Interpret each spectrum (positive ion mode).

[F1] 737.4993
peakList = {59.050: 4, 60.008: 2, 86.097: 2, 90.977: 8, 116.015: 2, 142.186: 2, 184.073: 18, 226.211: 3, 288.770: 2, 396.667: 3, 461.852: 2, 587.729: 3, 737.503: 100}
Fragments with one fitting formula: 86.097 C5H12N+, 59.050 C3H7O+. Retention time: 42.7 min.

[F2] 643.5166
peakList = {57.071: (5, "C4H9+"), 59.050: (8, "C3H7O+"), 69.070: (5, "C5H9+"), 81.070: (8, "C6H9+"), 83.086: (5, "C6H11+"), 95.086: (9, "C7H11+"), 109.101: (6, "C8H13+"), 262.253: (55, "C18H32N+"), 280.263: (22, "C18H34NO+"), 311.257: 7, 333.203: 25, 500.483: (100, "C34H62NO+ loss of C2H10NO4P"), 501.486: 19, 518.493: (25, "C34H64NO2+ loss of C2H8NO3P")}
[M+H]+ of C36H71N2O5P; a weak lead is CCCCCCCCCC=CCCC=CC(O)C(COP(=O)(O)CCN)NC(=O)CCCCCCCCCCCCCCC or something close to it. Class: Sphingolipids. Confidence 0.52. Retention time: 42.8 min.
Candidates for C36H71N2O5P [M+H]+, with the chance of each: CCCCCCCCCC=CCCC=CC(O)C(COP(=O)(O)CCN)NC(=O)CCCCCCCCCCCCCCC 38% | something else 62%

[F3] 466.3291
peakList = {57.071: (13, "C4H9+"), 59.050: (17, "C3H7O+"), 86.097: (13, "C5H12N+"), 89.060: 25, 90.977: 13, 95.086: (11, "C7H11+"), 101.060: (78, "C5H9O2+"), 109.101: (9, "C8H13+"), 133.086: 9, 155.011: (12, "C3H8O5P+"), 254.247: 18, 294.315: (100, "C20H40N+ loss of C3H9O6P"), 312.264: 8, 312.326: (35, "C20H42NO+ loss of C3H7O5P")}
C23H49NO6P+; most likely C23H48NO6P as [M+H]+. No structure assigned. Class: Glycerophospholipids. Confidence 0.92. Retention time: 42.8 min.

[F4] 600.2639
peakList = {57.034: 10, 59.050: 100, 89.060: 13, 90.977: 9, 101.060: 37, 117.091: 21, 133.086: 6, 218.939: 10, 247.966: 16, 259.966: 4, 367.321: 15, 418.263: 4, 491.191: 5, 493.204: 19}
Fragments with one fitting formula: 117.091 C6H13O2+, 101.060 C5H9O2+, 89.060 C4H9O2+, 59.050 C3H7O+, 57.034 C3H5O+. Retention time: 43.0 min.

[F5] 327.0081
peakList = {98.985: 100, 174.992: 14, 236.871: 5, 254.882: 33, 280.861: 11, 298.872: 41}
Tentative composition C9H19Cl3O4P+. Retention time: 43.0 min.

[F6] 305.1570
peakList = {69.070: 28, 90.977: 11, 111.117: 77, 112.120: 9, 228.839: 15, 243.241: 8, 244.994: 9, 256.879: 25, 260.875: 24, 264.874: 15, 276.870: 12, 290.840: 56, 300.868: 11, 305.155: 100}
Fragments with one fitting formula: 111.117 C8H15+, 69.070 C5H9+. Retention time: 43.1 min.

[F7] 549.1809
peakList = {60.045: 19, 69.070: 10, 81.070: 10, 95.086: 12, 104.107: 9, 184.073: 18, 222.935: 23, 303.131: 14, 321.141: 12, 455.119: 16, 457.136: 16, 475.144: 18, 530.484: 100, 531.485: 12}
Fragments with one fitting formula: 104.107 C5H14NO+, 95.086 C7H11+, 81.070 C6H9+, 69.070 C5H9+, 60.045 C2H6NO+. Retention time: 43.1 min.

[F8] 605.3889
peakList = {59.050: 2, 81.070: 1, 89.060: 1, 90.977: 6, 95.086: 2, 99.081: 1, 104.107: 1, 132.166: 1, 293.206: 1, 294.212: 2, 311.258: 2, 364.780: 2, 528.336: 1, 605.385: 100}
Fragments with one fitting formula: 104.107 C5H14NO+, 99.081 C6H11O+, 95.086 C7H11+, 89.060 C4H9O2+, 81.070 C6H9+, 59.050 C3H7O+. Commonly read as 104.107 (choline), 89.060 (polyethylene glycol unit), though other structures fit. Retention time: 43.1 min.

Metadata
Source: Bathymodiolus azoricus
Instrument: Q Exactive
Preparation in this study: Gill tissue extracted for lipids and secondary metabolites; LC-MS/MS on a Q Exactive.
Material: gill tissue
Study: Bathymodiolus comp
